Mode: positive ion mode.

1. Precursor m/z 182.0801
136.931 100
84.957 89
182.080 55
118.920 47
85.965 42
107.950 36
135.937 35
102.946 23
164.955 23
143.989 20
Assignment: Tentative composition C7H13NNaO3+. Another ion of the same compound would help confirm this. Some main peaks are unassigned, so the spectrum may be mixed. Retention 5.7 min.

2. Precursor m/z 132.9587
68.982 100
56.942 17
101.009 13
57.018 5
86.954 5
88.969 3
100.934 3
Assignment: Likely inorganic or metal-containing ion. Estimated probability 0.80. Retention 5.7 min.

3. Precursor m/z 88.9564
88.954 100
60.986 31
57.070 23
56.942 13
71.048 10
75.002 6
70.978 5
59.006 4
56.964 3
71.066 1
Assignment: Likely inorganic or metal-containing ion. Estimated probability 0.80. Retention 5.7 min.

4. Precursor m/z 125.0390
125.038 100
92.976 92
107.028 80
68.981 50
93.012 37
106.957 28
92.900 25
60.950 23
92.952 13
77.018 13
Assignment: Likely aluminium adduct ion: AlC2H10O4+. Estimated probability 0.79. Retention 5.8 min.

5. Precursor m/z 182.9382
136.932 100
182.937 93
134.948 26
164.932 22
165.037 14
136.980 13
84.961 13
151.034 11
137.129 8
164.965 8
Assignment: Likely inorganic or metal-containing ion. Estimated probability 0.80. Retention 5.8 min.

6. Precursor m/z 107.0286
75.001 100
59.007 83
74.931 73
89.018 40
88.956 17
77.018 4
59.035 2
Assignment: Neutral losses: H2O to 89.018, CH4O to 75.001. Retention 5.8 min.

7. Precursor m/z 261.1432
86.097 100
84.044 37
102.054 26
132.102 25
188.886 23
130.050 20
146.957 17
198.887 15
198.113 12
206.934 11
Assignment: No confident match or formula. Retention 6.0 min.

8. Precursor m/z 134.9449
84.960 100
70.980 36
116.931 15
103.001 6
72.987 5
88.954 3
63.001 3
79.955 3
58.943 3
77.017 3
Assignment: Likely inorganic or metal-containing ion. Estimated probability 0.80. Retention 6.0 min.

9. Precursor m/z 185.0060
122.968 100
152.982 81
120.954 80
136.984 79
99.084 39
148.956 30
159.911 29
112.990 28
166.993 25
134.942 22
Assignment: Likely inorganic or metal-containing ion. Estimated probability 0.80. Retention 6.0 min.

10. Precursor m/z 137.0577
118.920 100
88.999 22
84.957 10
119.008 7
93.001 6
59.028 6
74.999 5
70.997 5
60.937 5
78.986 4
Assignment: Composition C6H10NaO2+; not identified further. Another ion of the same compound would help confirm this. Some main peaks are unassigned, so the spectrum may be mixed. Retention 6.0 min.

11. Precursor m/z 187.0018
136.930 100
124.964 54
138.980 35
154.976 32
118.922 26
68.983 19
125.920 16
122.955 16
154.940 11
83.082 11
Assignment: Likely inorganic or metal-containing ion. Estimated probability 0.80. Retention 6.0 min.

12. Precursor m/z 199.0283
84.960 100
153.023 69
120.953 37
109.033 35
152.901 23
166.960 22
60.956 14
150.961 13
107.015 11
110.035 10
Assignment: Likely inorganic or metal-containing ion. Estimated probability 0.80. Retention 6.1 min.

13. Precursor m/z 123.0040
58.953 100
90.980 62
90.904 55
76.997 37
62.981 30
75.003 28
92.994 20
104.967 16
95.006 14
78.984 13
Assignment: Likely inorganic or metal-containing ion. A better scan would help confirm this. Estimated probability 0.75. Retention 6.1 min.

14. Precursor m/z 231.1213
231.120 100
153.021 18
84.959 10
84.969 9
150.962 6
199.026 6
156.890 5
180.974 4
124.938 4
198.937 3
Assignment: Tentative composition C9H20NaO5+. Another ion of the same compound would help confirm this. Retention 6.2 min.

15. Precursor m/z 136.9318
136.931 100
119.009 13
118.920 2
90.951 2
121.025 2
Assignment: Likely inorganic or metal-containing ion. A better scan would help confirm this. Estimated probability 0.76. Retention 6.2 min.

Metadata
Species: Mus musculus
MS platform: 6545 Q-TOF LC/MS
Preparation in this study: BALF extracted with chloroform-methanol-water (1:3:1); LC-MS/MS on Agilent 6545 Q-TOF, Poroshell 120 SB-C18 column (2.1x100 mm, 2.7 um), positive mode.
Material: bronchoalveolar lavage fluid
Extract: chloroform-methanol-water (1:3:1)
Treatment: LPS ARDS plus IL4 engineered EVs
Latitude and longitude as deposited: 40.00 N, 83.02 W
Health: ARDS model
Title: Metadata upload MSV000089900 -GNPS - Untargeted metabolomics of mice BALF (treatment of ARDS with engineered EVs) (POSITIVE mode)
